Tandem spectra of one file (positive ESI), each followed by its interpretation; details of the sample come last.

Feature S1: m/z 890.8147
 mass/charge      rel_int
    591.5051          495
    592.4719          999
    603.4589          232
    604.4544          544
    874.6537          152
Ion formula probably C56H108NO6+. Some main peaks are unassigned, so the spectrum may be mixed. RT 28.2 min.

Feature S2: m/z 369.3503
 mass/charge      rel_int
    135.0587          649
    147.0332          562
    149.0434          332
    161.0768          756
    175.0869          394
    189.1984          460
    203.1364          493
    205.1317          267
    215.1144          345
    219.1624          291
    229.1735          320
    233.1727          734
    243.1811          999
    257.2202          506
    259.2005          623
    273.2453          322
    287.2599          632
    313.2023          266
Ion formula C27H45+; adduct and structure open. This scan alone may not settle the call. Some main peaks are unassigned, so the spectrum may be mixed. RT 28.5 min.

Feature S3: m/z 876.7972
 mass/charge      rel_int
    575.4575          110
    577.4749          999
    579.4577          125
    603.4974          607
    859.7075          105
Ion formula probably C55H106NO6+. This scan alone may not settle the call. RT 28.1 min.

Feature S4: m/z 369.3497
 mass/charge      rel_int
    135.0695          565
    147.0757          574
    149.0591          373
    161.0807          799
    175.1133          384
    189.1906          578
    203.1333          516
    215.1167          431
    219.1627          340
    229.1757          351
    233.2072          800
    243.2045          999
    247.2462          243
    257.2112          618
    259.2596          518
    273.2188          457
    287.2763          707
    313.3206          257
Ion formula C27H45+; adduct and structure open. This scan alone may not settle the call. Some main peaks are unassigned, so the spectrum may be mixed. RT 28.4 min.

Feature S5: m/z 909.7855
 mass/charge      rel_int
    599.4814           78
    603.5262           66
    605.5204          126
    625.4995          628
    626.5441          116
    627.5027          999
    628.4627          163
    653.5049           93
Ion formula C57H106NaO6+; adduct and structure open. This scan alone may not settle the call. Some main peaks are unassigned, so the spectrum may be mixed. RT 28.5 min.

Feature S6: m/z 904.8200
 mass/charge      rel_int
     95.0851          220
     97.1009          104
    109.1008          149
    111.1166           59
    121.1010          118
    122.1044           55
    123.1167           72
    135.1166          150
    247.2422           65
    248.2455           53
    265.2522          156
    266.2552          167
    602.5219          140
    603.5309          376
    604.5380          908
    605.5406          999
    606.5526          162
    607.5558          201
Ion formula C57H108NO6+; adduct and structure open. What was isolated is the M+2 isotope of that ion. RT 28.1 min.

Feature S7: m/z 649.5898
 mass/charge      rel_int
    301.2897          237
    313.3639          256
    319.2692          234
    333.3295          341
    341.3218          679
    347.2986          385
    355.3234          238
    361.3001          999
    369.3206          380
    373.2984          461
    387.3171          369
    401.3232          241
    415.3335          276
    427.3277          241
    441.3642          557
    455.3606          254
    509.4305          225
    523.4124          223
Ion formula probably C45H77O2+. This scan alone may not settle the call. Some main peaks are unassigned, so the spectrum may be mixed. RT 28.3 min.

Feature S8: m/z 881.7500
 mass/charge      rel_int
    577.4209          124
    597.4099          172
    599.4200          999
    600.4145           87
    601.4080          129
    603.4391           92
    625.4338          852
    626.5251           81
Ion formula probably C55H102NaO6+. This scan alone may not settle the call. Some main peaks are unassigned, so the spectrum may be mixed. RT 28.2 min.

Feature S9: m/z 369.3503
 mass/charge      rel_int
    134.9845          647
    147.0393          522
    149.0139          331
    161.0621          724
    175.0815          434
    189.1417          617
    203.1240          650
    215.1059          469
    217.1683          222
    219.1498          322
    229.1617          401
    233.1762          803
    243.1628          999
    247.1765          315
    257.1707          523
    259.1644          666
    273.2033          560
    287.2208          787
Ion formula C27H45+; adduct and structure open. This scan alone may not settle the call. Some main peaks are unassigned, so the spectrum may be mixed. RT 28.7 min.

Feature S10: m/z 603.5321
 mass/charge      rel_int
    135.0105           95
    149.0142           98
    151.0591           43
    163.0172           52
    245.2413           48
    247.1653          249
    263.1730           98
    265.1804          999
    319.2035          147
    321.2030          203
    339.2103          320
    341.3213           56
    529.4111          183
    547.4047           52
Ion formula probably C39H71O4+. This scan alone may not settle the call. RT 28.1 min.

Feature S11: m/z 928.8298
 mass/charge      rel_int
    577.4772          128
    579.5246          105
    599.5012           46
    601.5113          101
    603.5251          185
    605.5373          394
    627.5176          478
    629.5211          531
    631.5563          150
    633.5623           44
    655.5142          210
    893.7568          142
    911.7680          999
Ion formula probably C59H110NO6+. Some main peaks are unassigned, so the spectrum may be mixed. RT 28.3 min.

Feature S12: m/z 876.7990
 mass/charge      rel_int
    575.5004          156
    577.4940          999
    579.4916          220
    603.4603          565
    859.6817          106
Ion formula probably C55H106NO6+. Some main peaks are unassigned, so the spectrum may be mixed. RT 28.3 min.

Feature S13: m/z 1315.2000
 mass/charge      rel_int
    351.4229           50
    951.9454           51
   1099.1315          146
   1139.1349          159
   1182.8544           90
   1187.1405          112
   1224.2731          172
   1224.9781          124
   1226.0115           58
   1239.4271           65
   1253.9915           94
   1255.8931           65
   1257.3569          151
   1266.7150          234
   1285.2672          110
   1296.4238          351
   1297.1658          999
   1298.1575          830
Ion formula probably C90H156NO4+. Another ion of the same compound would help confirm this. RT 28.3 min.

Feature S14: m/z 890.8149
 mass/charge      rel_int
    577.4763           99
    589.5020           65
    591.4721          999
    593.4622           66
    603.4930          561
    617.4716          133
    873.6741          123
Ion formula probably C56H108NO6+. Some main peaks are unassigned, so the spectrum may be mixed. RT 28.2 min.

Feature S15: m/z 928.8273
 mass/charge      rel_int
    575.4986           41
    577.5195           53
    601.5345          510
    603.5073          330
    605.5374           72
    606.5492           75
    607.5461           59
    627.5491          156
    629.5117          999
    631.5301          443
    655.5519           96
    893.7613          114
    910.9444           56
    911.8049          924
Ion formula probably C59H110NO6+. RT 28.1 min.
Peak formulas, by exact mass: 577.5195 = C37H69O4+ | 629.5117 = C40H69O5+ | 631.5301 = C40H71O5+ | 911.8049 = C59H107O6+ (NH3 lost)

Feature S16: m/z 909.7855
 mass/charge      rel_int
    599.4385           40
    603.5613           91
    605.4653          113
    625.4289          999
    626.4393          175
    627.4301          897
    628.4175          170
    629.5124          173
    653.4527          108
Ion formula C57H106NaO6+; adduct and structure open. This scan alone may not settle the call. Some main peaks are unassigned, so the spectrum may be mixed. RT 28.7 min.

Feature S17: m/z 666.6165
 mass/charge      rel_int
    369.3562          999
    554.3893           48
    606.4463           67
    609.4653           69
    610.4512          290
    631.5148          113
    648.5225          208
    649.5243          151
Ion formula probably C45H80NO2+. Some main peaks are unassigned, so the spectrum may be mixed. RT 28.7 min.

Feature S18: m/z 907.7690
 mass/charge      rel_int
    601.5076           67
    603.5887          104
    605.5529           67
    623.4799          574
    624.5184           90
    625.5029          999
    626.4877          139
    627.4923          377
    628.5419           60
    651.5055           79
Ion formula C57H104NaO6+; adduct and structure open. This scan alone may not settle the call. RT 28.2 min.

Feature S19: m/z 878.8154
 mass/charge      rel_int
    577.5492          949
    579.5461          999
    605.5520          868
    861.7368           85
Ion formula probably C55H108NO6+. RT 28.6 min.

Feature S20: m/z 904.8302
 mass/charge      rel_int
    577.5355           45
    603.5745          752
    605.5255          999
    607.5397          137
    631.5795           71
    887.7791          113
Ion formula probably C57H110NO6+. Some main peaks are unassigned, so the spectrum may be mixed. RT 28.6 min.

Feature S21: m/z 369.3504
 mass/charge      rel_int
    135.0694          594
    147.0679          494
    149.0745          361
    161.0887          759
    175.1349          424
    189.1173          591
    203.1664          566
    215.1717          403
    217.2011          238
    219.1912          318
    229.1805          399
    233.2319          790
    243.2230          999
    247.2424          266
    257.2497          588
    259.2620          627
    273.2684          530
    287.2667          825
Ion formula C27H45+; adduct and structure open. This scan alone may not settle the call. Some main peaks are unassigned, so the spectrum may be mixed. RT 28.2 min.

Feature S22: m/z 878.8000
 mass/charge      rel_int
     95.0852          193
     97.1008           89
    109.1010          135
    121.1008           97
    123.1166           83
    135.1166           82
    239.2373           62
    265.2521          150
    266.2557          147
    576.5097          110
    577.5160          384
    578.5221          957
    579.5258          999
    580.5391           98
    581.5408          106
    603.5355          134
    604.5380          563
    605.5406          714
By mass alone: 135.1166 C10H15+, 123.1166 C9H15+, 121.1008 C9H13+, 109.1010 C8H13+, 97.1008 C7H13+, 95.0852 C7H11+. RT 28.2 min.

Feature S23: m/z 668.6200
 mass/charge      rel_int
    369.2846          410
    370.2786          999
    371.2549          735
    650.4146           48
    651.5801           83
Ion formula probably C41H82NO5+. This scan alone may not settle the call. Some main peaks are unassigned, so the spectrum may be mixed. RT 28.4 min.

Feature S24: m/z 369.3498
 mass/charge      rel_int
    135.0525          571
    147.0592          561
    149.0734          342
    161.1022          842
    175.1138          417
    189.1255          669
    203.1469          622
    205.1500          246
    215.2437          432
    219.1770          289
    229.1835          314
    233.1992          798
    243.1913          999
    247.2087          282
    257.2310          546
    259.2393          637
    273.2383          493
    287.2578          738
Ion formula probably C27H45+. This scan alone may not settle the call. Some main peaks are unassigned, so the spectrum may be mixed. RT 28.0 min.

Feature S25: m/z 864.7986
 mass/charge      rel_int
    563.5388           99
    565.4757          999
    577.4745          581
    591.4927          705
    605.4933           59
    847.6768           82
Ion formula C54H106NO6+; adduct and structure open. This scan alone may not settle the call. Some main peaks are unassigned, so the spectrum may be mixed. RT 28.2 min.

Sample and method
Source: Homo sapiens
Acquired on: LTQ Velos ETD
Sample metadata: material: blood plasma; clinical group: undiagnosed disease network participant (proband or relative); method: LC-MS/MS lipidomics, positive mode
Study: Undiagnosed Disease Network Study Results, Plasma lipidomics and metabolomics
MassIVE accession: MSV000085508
